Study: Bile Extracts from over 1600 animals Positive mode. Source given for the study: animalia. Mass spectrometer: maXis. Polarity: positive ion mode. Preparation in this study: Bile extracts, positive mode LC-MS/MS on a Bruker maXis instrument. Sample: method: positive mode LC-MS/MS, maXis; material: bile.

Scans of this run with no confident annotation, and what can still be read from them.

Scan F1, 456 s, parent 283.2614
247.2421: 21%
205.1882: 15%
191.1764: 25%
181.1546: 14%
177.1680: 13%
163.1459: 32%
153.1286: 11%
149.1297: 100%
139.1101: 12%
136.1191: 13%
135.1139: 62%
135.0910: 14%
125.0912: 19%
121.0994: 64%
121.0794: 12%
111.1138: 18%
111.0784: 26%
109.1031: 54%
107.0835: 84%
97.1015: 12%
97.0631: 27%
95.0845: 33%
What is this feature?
Composition C18H35O2+; not identified further. A better scan would help confirm this. Some main peaks are unassigned, so the spectrum may be mixed.

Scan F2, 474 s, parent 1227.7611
1006.6689: 10% C52H96NO17+
1006.6115: 7% C47H92NO21+
844.6205: 12%
682.5646: 8%
539.5105: 7%
528.1982: 7%
522.5278: 9%
521.5117: 41%
521.4553: 11%
520.5078: 100%
520.3941: 6%
503.4966: 5%
502.4961: 15% C34H64NO+
366.1299: 22%
265.2687: 6%
264.2672: 29% C18H34N+
226.9467: 7%
205.0908: 16%
204.0857: 93% C8H14NO5+
186.0742: 21% C8H12NO4+
158.9617: 8%
138.0554: 6% C7H8NO2+
Which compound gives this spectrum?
Composition C60H111N2O23+; not identified further.

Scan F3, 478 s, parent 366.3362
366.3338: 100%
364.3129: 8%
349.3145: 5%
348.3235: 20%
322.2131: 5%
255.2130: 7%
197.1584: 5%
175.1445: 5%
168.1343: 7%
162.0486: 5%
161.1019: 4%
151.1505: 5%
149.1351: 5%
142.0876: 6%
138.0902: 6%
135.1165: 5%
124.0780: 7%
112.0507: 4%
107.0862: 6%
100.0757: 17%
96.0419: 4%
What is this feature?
Ion formula probably C23H44NO2+.

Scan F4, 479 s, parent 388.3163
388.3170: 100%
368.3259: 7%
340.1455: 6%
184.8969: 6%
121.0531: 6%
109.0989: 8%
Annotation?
Ion formula probably C23H43NNaO2+. This ion alone may not settle the call.

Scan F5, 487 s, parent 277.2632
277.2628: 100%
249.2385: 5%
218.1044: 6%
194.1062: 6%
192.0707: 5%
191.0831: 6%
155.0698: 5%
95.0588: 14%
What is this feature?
Ion formula probably C18H33N2+. A better scan would help confirm this.

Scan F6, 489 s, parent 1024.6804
1006.6859: 5%
845.6152: 4%
683.5801: 4% C41H79O7+
682.5590: 5% C40H76NO7+
682.5129: 4%
522.5516: 4%
522.5109: 4%
521.5092: 21%
520.5051: 75%
520.3693: 4%
503.5020: 8%
502.4980: 10% C34H64NO+
502.4714: 9%
490.5051: 5%
282.2773: 19% C18H36NO+
265.2701: 18%
265.2324: 5%
264.2661: 100% C18H34N+
252.2573: 10%
226.9331: 5%
200.9521: 5% C2HO11+
145.0515: 5%
What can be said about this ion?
[M+H]+ of C52H97NO18; a weak lead is iGb3Cer d18:1/16:0, CCCCCCCCCCCCCC=CC(O)C(COC1OC(CO)C(OC2OC(CO)C(O)C(OC3OC(CO)C(O)C(O)C3O)C2O)C(O)C1O)NC(=O)CCCCCCCCCCCCCCC or something close to it. Class: Sphingolipids.
Ranked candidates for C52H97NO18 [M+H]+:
CCCCCCCCCCCCCC=CC(O)C(COC1OC(CO)C(OC2OC(CO)C(OC3OC(CO)C(O)C(O)C3O)C(O)C2O)C(O)C1O)NC(=O)CCCCCCCCCCCCCCC: 0.20
iGb3Cer d18:1/16:0, CCCCCCCCCCCCCC=CC(O)C(COC1OC(CO)C(OC2OC(CO)C(O)C(OC3OC(CO)C(O)C(O)C3O)C2O)C(O)C1O)NC(=O)CCCCCCCCCCCCCCC: 0.10
CCCCCCCCCCCCCC=CC(O)C(COC1OC(COC2OC(COC3OC(CO)C(O)C(O)C3O)C(O)C(O)C2O)C(O)C(O)C1O)NC(=O)CCCCCCCCCCCCCCC: 0.06
not listed: 0.64

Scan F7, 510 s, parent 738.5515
738.5493: 100% C40H77NNaO9+ precursor
576.5064: 1%
558.4833: 1% C34H65NNaO3+ (loss of C6H12O6)
544.2697: 1%
484.3221: 1%
467.2302: 1%
401.2962: 1%
401.2610: 1%
399.3153: 1%
357.2678: 1%
270.9733: 1%
226.9578: 1%
216.9182: 1%
203.0530: 1%
200.9446: 1%
184.0775: 1%
177.1277: 1% C12H17O+
173.0961: 1% C12H13O+
124.9941: 1%
Annotation?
A weak lead: HexCer 34:1;O3, C40H77NO9, [M+Na]+. This ion alone may not settle the call.

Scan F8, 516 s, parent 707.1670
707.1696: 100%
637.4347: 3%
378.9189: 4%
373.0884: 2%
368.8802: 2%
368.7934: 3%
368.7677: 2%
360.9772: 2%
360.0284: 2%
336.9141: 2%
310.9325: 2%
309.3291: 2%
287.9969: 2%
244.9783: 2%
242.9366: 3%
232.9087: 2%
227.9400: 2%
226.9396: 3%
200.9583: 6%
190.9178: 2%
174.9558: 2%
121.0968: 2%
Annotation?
Likely siloxane background ion. A better scan would help confirm this.

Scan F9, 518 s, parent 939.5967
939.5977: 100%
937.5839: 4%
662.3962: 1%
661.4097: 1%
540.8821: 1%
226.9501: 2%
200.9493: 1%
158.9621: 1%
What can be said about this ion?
Ion formula probably C51H88O13P+. A better scan would help confirm this.

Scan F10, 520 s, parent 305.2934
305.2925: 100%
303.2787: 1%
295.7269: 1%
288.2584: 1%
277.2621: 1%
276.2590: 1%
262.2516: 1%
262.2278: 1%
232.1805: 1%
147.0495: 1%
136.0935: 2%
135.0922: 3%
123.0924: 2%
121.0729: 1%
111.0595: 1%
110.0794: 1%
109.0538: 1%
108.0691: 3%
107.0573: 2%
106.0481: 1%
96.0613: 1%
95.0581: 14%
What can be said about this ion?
Ion formula probably C20H37N2+. A better scan would help confirm this.

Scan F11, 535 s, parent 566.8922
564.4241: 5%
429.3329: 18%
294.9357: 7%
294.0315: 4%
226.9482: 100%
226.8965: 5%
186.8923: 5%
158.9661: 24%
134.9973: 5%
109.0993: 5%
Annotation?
Likely inorganic or metal-containing ion.

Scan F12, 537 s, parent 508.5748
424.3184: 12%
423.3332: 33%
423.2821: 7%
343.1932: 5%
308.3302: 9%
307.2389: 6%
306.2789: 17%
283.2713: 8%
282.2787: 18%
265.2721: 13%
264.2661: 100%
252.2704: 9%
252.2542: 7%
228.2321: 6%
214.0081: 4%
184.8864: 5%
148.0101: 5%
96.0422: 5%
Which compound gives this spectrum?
Ion formula probably C35H74N+. A better scan would help confirm this.

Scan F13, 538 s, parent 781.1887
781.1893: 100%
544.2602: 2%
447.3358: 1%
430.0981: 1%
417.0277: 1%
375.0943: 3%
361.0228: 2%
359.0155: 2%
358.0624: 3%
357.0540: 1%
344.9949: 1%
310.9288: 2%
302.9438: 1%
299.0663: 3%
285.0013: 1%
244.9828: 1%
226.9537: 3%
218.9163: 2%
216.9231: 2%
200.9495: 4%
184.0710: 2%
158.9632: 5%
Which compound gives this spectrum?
Likely siloxane background ion. A better scan would help confirm this.

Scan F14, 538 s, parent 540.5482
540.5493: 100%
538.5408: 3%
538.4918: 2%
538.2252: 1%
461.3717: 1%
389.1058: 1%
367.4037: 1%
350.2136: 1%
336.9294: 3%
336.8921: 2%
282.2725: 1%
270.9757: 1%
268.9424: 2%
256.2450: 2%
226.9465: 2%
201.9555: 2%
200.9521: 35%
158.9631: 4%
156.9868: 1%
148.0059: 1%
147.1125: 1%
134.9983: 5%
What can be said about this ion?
Likely inorganic or metal-containing ion. A better scan would help confirm this.

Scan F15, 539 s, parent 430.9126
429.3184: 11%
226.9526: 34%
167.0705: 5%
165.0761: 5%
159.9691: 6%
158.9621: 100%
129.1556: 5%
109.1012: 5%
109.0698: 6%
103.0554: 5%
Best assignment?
Likely inorganic or metal-containing ion.

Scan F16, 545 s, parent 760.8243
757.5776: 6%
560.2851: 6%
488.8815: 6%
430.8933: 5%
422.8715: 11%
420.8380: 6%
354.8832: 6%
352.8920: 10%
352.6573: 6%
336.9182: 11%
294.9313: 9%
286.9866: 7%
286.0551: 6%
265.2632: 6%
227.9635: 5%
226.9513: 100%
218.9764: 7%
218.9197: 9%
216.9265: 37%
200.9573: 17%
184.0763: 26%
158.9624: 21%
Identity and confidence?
Probably not a sample metabolite as such: salt cluster ion, C10H10O20ClNa12+.

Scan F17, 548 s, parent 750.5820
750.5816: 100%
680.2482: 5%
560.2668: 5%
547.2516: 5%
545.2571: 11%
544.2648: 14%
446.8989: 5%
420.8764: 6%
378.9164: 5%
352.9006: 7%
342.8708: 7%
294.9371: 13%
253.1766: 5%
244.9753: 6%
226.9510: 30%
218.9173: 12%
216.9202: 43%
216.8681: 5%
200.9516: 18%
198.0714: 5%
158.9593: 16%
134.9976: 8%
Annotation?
Ion formula probably C44H80NO8+. A better scan would help confirm this. Some main peaks are unassigned, so the spectrum may be mixed.

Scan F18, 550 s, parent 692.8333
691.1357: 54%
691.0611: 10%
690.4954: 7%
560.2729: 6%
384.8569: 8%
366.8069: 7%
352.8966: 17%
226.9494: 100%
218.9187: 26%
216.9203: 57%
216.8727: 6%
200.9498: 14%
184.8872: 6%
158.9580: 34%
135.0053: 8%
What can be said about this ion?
Likely inorganic or metal-containing ion.

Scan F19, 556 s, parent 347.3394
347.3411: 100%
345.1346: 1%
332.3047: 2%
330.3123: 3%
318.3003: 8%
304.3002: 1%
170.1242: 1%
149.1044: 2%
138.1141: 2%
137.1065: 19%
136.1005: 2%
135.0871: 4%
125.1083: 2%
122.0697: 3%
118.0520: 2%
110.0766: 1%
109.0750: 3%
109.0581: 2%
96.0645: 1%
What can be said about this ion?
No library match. Ranked ion formulas (unconfirmed): C23H43N2+ (score 0.75, explains 57%). The first would be C23H42N2 as [M+H]+. Under C23H43N2+: fragments: 330.3123 C23H40N+, 304.3002 C21H38N+, 137.1065 C8H13N2+, 125.1083 C7H13N2+, 109.0750 C6H9N2+. Losses from the precursor: NH3 to 330.3123.

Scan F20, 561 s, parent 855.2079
855.2071: 100% C42H40NaO18+ precursor
560.4815: 2%
380.9615: 2%
378.9069: 2%
373.0764: 2%
371.1015: 3%
360.0160: 2%
359.0246: 4% C13H11O12+
357.0673: 4%
356.0700: 5%
355.0719: 6%
303.0196: 3%
301.0606: 3%
300.0650: 4%
299.0621: 3% C9H15O11+
270.9757: 2% C2H7O15+
226.9509: 5%
225.0507: 5% C12H10NaO3+
218.9176: 2%
200.9547: 2%
184.8887: 2%
174.9507: 2%
Which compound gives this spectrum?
Ion formula probably C42H40NaO18+. A better scan would help confirm this.

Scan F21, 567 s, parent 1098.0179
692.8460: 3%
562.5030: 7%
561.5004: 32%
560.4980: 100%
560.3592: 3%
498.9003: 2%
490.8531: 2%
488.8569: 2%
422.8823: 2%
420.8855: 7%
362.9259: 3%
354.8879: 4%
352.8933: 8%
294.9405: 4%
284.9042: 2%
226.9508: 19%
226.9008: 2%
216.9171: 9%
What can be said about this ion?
Composition C68H134N2NaO6+; not identified further. This ion alone may not settle the call. Some main peaks are unassigned, so the spectrum may be mixed.

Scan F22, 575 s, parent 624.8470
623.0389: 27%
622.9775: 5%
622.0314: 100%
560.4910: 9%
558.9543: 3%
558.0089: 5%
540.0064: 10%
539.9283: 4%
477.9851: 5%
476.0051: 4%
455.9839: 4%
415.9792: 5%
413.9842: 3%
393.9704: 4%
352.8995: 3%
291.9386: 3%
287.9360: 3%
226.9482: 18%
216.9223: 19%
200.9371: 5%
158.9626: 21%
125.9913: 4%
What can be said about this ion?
Likely inorganic or metal-containing ion. A better scan would help confirm this.
